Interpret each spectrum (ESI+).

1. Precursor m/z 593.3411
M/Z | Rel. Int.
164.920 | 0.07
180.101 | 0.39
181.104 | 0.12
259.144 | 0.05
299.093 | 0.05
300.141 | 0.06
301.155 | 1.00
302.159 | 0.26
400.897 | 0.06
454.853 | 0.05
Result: Ion C33H45N4O6+, likely [M+H]+ of C33H44N4O6; structure open. Class: Tetrapyrroles and derivatives. This scan alone may not settle the call. (p = 0.92). tR 7.1 min.
Chance of each structure for C33H44N4O6 [M+H]+: Urobilinogen, CCC1=C(C)C(Cc2[nH]c(Cc3[nH]c(CC4NC(=O)C(C)=C4CC)c(C)c3CCC(=O)O)c(CCC(=O)O)c2C)NC1=O, p=0.41; other, p=0.59
Assigned peaks: 180.101: C10H14NO2+; 300.141: C14H22NO6+

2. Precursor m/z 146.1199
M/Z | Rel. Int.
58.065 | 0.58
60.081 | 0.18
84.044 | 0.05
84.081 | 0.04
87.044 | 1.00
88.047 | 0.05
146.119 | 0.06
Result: Tentatively Deoxycarnitine, C[N+](C)(C)CCCC(=O)O (C7H16NO2, [M]+). (p = 0.65). tR 0.3 min.
Chance of each structure for C7H16NO2 [M]+: Deoxycarnitine, C[N+](C)(C)CCCC(=O)O, p=0.65; Acetylcholine, CC(=O)OCC[N+](C)(C)C, p=0.16; other, p=0.19
Assigned peaks: 58.065: C3H8N+ (loss of C4H8O2); 60.081: C3H10N+ (loss of C4H6O2); 84.044: C4H6NO+ (loss of C3H10O); 84.081: C5H10N+ (loss of C2H6O2); 87.044: C4H7O2+ (loss of C3H9N); 146.119: C7H16NO2+ (precursor)

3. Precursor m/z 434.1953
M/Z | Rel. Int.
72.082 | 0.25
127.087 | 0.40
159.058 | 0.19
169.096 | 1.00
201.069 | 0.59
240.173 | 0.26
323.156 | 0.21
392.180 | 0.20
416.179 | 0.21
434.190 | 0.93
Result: Tentative composition C18H32N3O7S+. This spectrum alone may not be enough to confirm it. (p = 0.56). tR 1.1 min.
Chance of each structure for C18H31N3O7S [M+H]+: CCCCCC(=O)CCSCC(NC(=O)CCC(N)C(=O)O)C(=O)NCC(=O)O (in silico), p=0.11; other, p=0.89
Assigned peaks: 72.082: C4H10N+; 127.087: C6H11N2O+; 159.058: C6H11N2OS+; 169.096: C8H13N2O2+; 240.173: C17H22N+; 323.156: C16H23N2O5+; 392.180: C16H30N3O6S+ (loss of C2H2O); 416.179: C18H30N3O6S+ (loss of H2O); 434.190: C18H32N3O7S+ (precursor)

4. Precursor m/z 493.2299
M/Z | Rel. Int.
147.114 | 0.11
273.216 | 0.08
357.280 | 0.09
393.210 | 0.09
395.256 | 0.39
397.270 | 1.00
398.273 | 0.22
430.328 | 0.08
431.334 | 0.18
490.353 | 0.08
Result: Ion C24H38NaO7S+, likely [M+Na]+ of C24H38O7S; structure open. Class: Steroids and steroid derivatives. Another ion of the same compound would help confirm this. (p = 0.71). tR 5.2 min.
Assigned peaks: 273.216: C17H30NaO+; 393.210: C22H33O4S+; 395.256: C24H36NaO3+ (loss of H2O4S); 397.270: C24H38NaO3+ (loss of O4S)

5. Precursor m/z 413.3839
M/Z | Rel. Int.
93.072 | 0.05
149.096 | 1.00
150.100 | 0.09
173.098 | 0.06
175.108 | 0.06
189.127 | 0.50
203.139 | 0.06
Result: Tentatively alpha-Tocopherol, Cc1c(C)c2c(c(C)c1O)CCC(C)(CCCC(C)CCCC(C)CCCC(C)C)O2 or a related isomer (C29H50O2, [M+H-H2O]+). Class: Prenol lipids. (p = 0.61). tR 8.4 min.
Chance of each structure: alpha-Tocopherol, Cc1c(C)c2c(c(C)c1O)CCC(C)(CCCC(C)CCCC(C)CCCC(C)C)O2 as [M+H-H2O]+, p=0.61; 2,5,7,8-tetramethyl-2-(4,8,12-trimethyltridecyl)chromene, Cc1cc(C)c2c(c1C)OC(C)(CCCC(C)CCCC(C)CCCC(C)C)C=C2 as [M+H]+ (in silico), p=0.04; 2-hexadecyl-2,5,7,8-tetramethyl-3,4-dihydrochromen-6-ol, CCCCCCCCCCCCCCCCC1(C)CCc2c(C)c(O)c(C)c(C)c2O1 as [M+H-H2O]+, p=0.03; Cc1cc(C)c2c(c1C)OC(C)(CCCC(C)CCCC(C)CCCC(C)C)C(O)C2 as [M+H-H2O]+, p=0.03; Cc1c(C)c2c(c(C)c1O)CC(C)(CCCC(C)CCCC(C)CCCC(C)C)OC2 as [M+H-H2O]+, p=0.03; other, p=0.26
Assigned peaks: 149.096: C10H13O+; 189.127: C13H17O+

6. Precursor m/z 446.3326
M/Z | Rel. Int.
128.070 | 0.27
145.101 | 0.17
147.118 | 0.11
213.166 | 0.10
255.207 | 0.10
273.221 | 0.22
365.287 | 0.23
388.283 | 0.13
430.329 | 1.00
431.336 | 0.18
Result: Tentative composition C27H44NO4+. This scan alone may not settle the call. tR 4.6 min.

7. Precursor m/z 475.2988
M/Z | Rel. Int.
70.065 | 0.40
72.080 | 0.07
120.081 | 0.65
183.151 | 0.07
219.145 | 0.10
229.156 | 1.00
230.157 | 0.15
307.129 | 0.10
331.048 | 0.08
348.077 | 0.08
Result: Ion C25H39N4O5+, likely [M+H]+ of C25H38N4O5; structure open. This scan alone may not settle the call. (p = 0.75). tR 4.0 min.
Chance of each structure for C25H38N4O5 [M+H]+: CCC(C)C(NC(=O)C1CCCN1C(=O)C(Cc1ccccc1)NC(=O)C(N)C(C)C)C(=O)O (in silico), p=0.09; CC(C)CC(NC(=O)C1CCCN1C(=O)C(Cc1ccccc1)NC(=O)C(N)C(C)C)C(=O)O (in silico), p=0.04; other, p=0.87
Assigned peaks: 70.065: C4H8N+; 72.080: C4H10N+; 120.081: C8H10N+; 219.145: C8H19N4O3+; 307.129: C15H19N2O5+

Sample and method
Organism or sample type: Homo sapiens
MS platform: maXis
Preparation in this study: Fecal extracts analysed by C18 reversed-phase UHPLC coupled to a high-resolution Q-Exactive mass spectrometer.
Clinical group: ulcerative colitis
Material: feces
Project: IBD Severity Part 2 Human Samples
Keywords: Human, IBD, Fecal, Serum
